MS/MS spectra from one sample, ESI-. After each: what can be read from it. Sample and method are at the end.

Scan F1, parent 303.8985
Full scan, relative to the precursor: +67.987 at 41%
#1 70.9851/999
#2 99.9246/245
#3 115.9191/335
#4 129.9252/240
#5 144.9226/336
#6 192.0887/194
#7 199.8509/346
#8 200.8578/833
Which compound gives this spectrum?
Reads as inorganic or metal-containing ion. Estimated probability 0.80. RT = 899 s Energy setting: 21.5.

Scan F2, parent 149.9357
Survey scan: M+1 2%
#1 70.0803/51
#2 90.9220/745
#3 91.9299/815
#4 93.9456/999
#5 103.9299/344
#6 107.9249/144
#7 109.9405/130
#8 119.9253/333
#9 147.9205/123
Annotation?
Reads as inorganic or metal-containing ion. Estimated probability 0.80. RT = 898 s Energy setting: 21.5.

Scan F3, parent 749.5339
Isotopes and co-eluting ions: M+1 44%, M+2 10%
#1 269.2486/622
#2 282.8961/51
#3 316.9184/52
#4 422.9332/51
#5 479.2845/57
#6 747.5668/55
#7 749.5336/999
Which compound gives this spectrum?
Best ion formula, uncertain: C40H78O10P-. RT = 887 s Energy setting: 21.5.
Peak formulas, by exact mass: 749.5336 = precursor; 269.2486 = C17H33O2-

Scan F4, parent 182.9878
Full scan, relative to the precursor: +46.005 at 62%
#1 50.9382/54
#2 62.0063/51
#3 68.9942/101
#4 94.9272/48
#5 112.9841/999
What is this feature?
Reads as inorganic or metal-containing ion. Estimated probability 0.65. RT = 893 s Energy setting: 21.5.

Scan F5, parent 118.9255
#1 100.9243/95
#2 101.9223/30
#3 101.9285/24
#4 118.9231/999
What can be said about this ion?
Reads as inorganic or metal-containing ion. A better scan would help confirm this. Estimated probability 0.78. The spectrum may be mixed. RT = 888 s Energy setting: 21.5.

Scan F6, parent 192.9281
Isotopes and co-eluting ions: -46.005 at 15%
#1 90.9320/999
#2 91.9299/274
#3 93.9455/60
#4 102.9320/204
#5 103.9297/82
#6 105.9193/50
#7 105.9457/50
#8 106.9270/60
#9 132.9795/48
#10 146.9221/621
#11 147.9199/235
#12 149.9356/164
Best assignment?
Reads as inorganic or metal-containing ion. Estimated probability 0.80. RT = 890 s Energy setting: 21.5.

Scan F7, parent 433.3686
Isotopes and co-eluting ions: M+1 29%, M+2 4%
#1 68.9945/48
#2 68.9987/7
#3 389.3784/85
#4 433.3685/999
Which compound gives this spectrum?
Composition C28H49O3-; not identified further. A better scan would help confirm this. Estimated probability 0.96. RT = 896 s Energy setting: 21.5.
Peak formulas, by exact mass: 433.3685 = precursor; 389.3784 = C27H49O- (CO2 lost); 68.9987 = C3HO2-

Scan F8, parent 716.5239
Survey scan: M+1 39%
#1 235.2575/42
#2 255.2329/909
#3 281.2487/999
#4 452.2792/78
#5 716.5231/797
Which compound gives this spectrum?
Ion C39H75NO8P-, likely [M-H]- of C39H76NO8P; structure open. Estimated probability 0.90. RT = 890 s Energy setting: 21.5.
Peak formulas, by exact mass: 716.5231 = precursor; 452.2792 = C21H43NO7P-; 281.2487 = C18H33O2-; 255.2329 = C16H31O2-

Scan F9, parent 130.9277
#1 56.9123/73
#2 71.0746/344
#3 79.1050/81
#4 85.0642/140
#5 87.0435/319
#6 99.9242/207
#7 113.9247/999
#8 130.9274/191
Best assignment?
Reads as inorganic or metal-containing ion. Estimated probability 0.80. RT = 897 s Energy setting: 21.5.

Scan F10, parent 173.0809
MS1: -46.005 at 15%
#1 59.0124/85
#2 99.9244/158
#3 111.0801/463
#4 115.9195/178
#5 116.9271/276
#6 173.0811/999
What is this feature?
Reads as inorganic or metal-containing ion. A better scan would help confirm this. Estimated probability 0.78. RT = 888 s Energy setting: 21.5.

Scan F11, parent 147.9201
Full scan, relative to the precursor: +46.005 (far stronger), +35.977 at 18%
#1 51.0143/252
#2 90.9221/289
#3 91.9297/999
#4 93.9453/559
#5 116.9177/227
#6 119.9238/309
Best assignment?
Reads as inorganic or metal-containing ion. Estimated probability 0.80. RT = 891 s Energy setting: 21.5.

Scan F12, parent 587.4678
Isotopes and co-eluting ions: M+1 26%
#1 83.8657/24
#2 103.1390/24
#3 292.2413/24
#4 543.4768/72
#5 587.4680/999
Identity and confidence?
Best ion formula, uncertain: C37H63O5-. A better scan would help confirm this. Estimated probability 0.72. RT = 891 s Energy setting: 21.5.
Peak formulas, by exact mass: 587.4680 = precursor; 543.4768 = C36H63O3- (CO2 lost); 292.2413 = C19H32O2-•

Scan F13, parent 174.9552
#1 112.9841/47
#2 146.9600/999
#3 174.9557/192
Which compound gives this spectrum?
Best ion formula, uncertain: C4ClN2O4-. Estimated probability 0.63. RT = 892 s Energy setting: 21.5.
Possible structures for C4HClN2O4 [M-H]- (probability): 1-chloro-1,3-diazinane-2,4,5,6-tetrone, O=C1NC(=O)N(Cl)C(=O)C1=O (0.13); O=C1NC(=O)C(=O)N(Cl)C1=O (in silico) (0.09); not listed (0.78)
Peak formulas, by exact mass: 174.9557 = precursor; 146.9600 = C3ClN2O3- (CO lost)

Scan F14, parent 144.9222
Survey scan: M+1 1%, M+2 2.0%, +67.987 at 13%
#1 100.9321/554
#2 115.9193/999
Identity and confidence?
Reads as inorganic or metal-containing ion. Estimated probability 0.80. RT = 888 s Energy setting: 21.5.

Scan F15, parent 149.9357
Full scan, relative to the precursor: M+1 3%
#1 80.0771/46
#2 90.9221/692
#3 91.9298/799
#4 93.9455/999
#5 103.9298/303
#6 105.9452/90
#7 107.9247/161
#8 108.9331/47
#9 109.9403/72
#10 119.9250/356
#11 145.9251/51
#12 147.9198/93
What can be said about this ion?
Reads as inorganic or metal-containing ion. Estimated probability 0.80. RT = 888 s Energy setting: 21.5.

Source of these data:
Species: Solanum lycopersicum
Instrument: Thermo Q Exactive Plus Orbitrap
Sample: method: C30 reversed phase, negative mode; extract: isopropanol/chloroform/methanol lipid extraction; material: roots; treatment: hypoxia (48 h waterlogging); strain: Moneymaker
Project: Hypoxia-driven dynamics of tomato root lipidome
